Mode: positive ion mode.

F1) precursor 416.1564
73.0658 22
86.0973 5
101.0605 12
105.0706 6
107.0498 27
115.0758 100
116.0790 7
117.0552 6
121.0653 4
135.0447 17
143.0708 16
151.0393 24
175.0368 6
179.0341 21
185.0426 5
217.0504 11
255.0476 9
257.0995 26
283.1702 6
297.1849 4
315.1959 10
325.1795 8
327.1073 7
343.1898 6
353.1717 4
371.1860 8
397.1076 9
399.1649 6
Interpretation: Small ions: 117.0552 C5H9O3+, 115.0758 C6H11O2+, 107.0498 C7H7O+, 105.0706 C8H9+, 101.0605 C5H9O2+. Retention 6.0 min.

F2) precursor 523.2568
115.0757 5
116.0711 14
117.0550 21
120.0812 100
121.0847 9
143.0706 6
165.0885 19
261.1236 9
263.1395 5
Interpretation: Small ions: 120.0812 C8H10N+, 117.0550 C5H9O3+, 116.0711 C5H10NO2+, 115.0757 C6H11O2+. Retention 6.0 min.

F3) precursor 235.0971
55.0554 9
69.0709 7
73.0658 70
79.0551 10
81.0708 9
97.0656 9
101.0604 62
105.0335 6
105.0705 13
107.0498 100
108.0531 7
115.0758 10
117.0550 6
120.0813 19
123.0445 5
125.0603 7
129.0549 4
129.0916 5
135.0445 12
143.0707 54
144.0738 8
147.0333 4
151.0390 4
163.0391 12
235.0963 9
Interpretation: Small ions: 129.0916 C7H13O2+, 125.0603 C7H9O2+, 117.0550 C5H9O3+, 115.0758 C6H11O2+, 107.0498 C7H7O+, 105.0705 C8H9+, 101.0604 C5H9O2+, 97.0656 C6H9O+, 81.0708 C6H9+, 79.0551 C6H7+. Retention 6.0 min.

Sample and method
Sample origin: Fusarium fujikuroi
MS platform: Q Exactive
Study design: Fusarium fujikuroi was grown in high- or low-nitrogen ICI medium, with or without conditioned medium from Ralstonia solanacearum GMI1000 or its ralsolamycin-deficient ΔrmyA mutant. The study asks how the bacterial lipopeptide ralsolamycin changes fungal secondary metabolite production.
Sample: treatment: conditioned medium of R. solanacearum GMI1000 (ralsolamycin producer); medium: high-nitrogen ICI medium (60 mM NH4NO3); material: culture extract
Data set: Fusarium
Tags: Co-Culture 10% ICI 100% ICI
